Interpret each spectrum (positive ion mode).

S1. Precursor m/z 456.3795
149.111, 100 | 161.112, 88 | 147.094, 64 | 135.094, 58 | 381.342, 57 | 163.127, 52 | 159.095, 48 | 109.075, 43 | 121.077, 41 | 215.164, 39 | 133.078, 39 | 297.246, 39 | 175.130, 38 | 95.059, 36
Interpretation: Unknown. Observed at 375 s.

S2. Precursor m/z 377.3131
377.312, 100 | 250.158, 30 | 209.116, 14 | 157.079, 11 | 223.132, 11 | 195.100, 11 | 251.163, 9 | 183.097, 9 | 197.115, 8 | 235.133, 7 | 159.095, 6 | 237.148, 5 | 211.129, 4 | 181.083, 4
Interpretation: Unknown. Observed at 370 s.

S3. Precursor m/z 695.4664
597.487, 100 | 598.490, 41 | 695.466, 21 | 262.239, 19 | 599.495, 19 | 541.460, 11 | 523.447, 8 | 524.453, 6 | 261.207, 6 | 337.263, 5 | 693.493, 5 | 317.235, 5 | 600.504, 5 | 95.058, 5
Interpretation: Ion formula probably C39H68O8P+. Estimated probability 0.60. Observed at 416 s.
Peaks: m/z 261.207 C14H29O4+; m/z 541.460 C36H61O3+; m/z 597.487 C39H65O4+ (loss of H3PO4); m/z 695.466 C39H68O8P+ (precursor)

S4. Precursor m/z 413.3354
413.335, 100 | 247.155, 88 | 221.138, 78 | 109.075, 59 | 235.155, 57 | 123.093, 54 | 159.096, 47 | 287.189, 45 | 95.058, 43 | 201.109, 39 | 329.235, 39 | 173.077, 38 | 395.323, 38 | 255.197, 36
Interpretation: Mass differences fit H2O to 395.323. Small ions: 123.093 C7H11N2+. Observed at 382 s.

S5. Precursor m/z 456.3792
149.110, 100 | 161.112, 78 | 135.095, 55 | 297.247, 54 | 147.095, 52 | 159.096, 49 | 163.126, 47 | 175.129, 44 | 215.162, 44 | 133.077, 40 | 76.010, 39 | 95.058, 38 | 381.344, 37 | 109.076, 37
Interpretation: Small ions: 109.076 C6H9N2+. Observed at 381 s.

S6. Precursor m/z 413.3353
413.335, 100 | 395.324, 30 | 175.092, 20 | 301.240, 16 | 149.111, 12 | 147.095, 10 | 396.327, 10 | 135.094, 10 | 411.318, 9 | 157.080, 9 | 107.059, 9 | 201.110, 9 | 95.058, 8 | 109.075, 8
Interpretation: Mass differences fit H2O to 395.324. Observed at 376 s.

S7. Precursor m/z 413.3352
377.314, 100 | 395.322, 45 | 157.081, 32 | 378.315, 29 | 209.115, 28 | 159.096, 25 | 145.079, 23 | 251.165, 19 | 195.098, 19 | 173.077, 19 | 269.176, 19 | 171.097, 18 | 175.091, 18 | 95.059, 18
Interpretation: Mass differences fit H2O to 395.322, 2 H2O to 377.314. Observed at 373 s.

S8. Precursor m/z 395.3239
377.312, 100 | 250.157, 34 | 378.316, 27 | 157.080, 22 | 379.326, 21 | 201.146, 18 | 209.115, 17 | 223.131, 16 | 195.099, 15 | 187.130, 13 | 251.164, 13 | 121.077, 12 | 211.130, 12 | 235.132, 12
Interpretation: Mass differences fit H2O to 377.312. Observed at 371 s.

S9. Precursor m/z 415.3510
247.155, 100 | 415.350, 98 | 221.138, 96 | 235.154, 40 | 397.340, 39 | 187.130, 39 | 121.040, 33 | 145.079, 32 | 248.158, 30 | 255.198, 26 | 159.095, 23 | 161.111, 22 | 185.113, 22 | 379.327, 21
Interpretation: Mass differences fit H2O to 397.340. Observed at 402 s.

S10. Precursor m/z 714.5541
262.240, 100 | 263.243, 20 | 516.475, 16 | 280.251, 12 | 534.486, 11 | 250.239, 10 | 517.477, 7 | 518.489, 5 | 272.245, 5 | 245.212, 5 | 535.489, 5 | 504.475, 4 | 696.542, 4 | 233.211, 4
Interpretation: Ion formula probably C40H76NO9+. Observed at 420 s.

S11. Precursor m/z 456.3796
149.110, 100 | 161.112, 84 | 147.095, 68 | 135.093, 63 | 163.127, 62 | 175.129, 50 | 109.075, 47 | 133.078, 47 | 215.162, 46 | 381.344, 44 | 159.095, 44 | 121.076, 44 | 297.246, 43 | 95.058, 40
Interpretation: Small ions: 121.076 C7H9N2+, 109.075 C6H9N2+. Observed at 378 s.

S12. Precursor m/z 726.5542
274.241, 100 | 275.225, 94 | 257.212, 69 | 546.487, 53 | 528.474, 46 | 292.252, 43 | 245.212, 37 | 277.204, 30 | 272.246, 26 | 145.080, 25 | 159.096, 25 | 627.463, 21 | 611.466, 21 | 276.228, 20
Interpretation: Ion formula probably C41H76NO9+. This scan alone may not settle the call. Observed at 384 s.

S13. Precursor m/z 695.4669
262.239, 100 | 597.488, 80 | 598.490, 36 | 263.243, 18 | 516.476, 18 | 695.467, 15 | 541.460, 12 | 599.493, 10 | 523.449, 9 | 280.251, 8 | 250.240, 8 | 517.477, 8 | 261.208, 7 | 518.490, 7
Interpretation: Ion formula probably C39H68O8P+. This scan alone may not settle the call. Observed at 417 s.

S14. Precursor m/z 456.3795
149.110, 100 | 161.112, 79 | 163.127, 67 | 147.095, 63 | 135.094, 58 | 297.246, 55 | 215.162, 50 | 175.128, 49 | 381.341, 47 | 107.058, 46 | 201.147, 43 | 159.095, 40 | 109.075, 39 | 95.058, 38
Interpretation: Unknown. Observed at 379 s.

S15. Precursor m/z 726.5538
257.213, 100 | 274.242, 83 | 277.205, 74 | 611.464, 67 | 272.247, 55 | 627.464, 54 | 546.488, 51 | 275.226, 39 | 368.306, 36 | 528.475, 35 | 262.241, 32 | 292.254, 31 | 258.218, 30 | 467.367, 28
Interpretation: A weak lead: HexCer 35:3;O3, C41H75NO9, [M+H]+. This scan alone may not settle the call. Estimated probability 0.70. Observed at 380 s.
Peaks: m/z 257.213 C18H27N+•; m/z 277.205 C17H27NO2+•; m/z 368.306 C26H40O+•; m/z 546.488 C35H64NO3+; m/z 611.464 C39H63O5+; m/z 627.464 C39H63O6+ (loss of C2H13NO3)

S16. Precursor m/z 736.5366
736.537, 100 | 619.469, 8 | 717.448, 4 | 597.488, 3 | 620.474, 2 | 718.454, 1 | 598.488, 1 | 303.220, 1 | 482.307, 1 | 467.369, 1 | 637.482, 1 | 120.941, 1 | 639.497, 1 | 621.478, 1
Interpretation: A weak lead: HexCer 34:2;O3, C40H75NO9, [M+Na]+. This ion alone may not settle the call. Estimated probability 0.69. Observed at 417 s.
Peaks: m/z 303.220 C19H29NO2+•; m/z 467.369 C26H52NaO5+; m/z 482.307 C24H45NNaO7+; m/z 736.537 C40H75NNaO9+ (precursor)

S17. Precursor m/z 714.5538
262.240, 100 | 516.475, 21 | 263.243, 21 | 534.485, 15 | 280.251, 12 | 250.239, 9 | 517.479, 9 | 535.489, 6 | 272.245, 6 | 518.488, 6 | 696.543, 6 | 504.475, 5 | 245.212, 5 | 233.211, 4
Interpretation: Ion formula probably C40H76NO9+. Observed at 417 s.

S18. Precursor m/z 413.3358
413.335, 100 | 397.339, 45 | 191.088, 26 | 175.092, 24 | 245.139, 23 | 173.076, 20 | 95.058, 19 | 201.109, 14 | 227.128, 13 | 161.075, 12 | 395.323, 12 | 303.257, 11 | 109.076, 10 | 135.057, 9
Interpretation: Mass differences fit H2O to 395.323. Small ions: 109.076 C6H9N2+. Observed at 396 s.

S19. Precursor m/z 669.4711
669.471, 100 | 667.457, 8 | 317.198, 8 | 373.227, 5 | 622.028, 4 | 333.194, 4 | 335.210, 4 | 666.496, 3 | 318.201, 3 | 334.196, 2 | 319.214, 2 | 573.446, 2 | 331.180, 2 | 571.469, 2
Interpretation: Unassigned. Observed at 409 s.

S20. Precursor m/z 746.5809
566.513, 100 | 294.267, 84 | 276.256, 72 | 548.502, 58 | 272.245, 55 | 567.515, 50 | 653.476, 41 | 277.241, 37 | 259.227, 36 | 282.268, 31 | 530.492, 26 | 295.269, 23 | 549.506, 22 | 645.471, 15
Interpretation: A weak lead: HexCer 35:1;O4, C41H79NO10, [M+H]+. Observed at 391 s.

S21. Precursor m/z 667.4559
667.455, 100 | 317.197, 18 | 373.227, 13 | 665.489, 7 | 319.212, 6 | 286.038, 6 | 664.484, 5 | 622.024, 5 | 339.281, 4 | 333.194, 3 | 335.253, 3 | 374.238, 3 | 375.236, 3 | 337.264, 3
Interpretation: No annotation. Observed at 403 s.

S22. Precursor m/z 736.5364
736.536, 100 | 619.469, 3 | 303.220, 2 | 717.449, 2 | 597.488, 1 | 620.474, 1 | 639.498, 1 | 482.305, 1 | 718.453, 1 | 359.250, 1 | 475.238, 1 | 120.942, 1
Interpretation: Probably HexCer 34:2;O3, C40H75NO9, as [M+Na]+. This ion alone may not settle the call. Estimated probability 0.77. Observed at 419 s.
Peaks: m/z 303.220 C19H29NO2+•; m/z 736.536 C40H75NNaO9+ (precursor)

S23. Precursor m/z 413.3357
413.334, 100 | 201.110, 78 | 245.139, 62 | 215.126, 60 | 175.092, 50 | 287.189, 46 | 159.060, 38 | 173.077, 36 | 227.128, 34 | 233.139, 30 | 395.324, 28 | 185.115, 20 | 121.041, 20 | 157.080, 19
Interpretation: Mass differences fit H2O to 395.324. Observed at 386 s.

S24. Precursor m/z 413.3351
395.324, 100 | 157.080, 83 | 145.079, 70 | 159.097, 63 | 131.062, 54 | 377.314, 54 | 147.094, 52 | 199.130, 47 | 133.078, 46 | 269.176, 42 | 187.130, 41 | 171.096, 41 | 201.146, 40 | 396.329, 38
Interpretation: Mass differences fit H2O to 395.324, 2 H2O to 377.314. Observed at 370 s.

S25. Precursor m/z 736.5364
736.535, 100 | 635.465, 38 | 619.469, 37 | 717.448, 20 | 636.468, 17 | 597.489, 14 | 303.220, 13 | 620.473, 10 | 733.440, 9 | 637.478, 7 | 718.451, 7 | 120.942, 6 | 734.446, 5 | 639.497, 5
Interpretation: Probably HexCer 34:2;O3, C40H75NO9, as [M+Na]+. This ion alone may not settle the call. Estimated probability 0.75. Observed at 422 s.
Peaks: m/z 303.220 C19H29NO2+•; m/z 597.489 C39H65O4+; m/z 736.535 C40H75NNaO9+ (precursor)

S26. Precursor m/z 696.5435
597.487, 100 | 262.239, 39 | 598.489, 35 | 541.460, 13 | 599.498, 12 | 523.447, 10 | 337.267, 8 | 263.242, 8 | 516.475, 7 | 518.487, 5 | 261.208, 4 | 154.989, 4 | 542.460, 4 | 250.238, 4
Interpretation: Ion formula probably C40H74NO8+. This ion alone may not settle the call. Estimated probability 0.80. Observed at 421 s.
Peaks: m/z 597.487 C39H65O4+ (loss of CH9NO4)

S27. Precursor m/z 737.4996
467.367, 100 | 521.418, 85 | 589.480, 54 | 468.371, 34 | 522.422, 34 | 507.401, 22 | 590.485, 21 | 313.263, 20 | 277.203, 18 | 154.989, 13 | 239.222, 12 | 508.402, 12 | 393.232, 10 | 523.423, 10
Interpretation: No annotation. Observed at 386 s.

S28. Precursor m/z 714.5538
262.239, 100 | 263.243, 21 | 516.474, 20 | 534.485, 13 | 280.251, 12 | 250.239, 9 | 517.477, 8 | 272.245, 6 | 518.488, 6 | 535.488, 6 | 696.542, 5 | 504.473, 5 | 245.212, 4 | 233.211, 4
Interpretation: Ion formula probably C40H76NO9+. Observed at 419 s.

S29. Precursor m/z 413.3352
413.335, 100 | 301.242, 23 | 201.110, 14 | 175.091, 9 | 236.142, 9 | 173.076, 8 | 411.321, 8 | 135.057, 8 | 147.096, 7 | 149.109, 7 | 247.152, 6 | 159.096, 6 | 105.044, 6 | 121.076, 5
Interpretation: Small ions: 121.076 C7H9N2+. Observed at 378 s.

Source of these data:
Species named by the depositors: Several mushrooms species
Mass spectrometer: impact HD
Study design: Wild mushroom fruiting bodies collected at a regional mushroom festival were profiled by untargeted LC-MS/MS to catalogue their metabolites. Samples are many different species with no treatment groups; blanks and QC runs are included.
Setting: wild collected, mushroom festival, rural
Extract: methanol
Material: mushroom fruiting body tissue
Dataset: Mount Pisgah Mushrooms 2019 Samples
Keywords: Mushrooms, Mount Pisgah
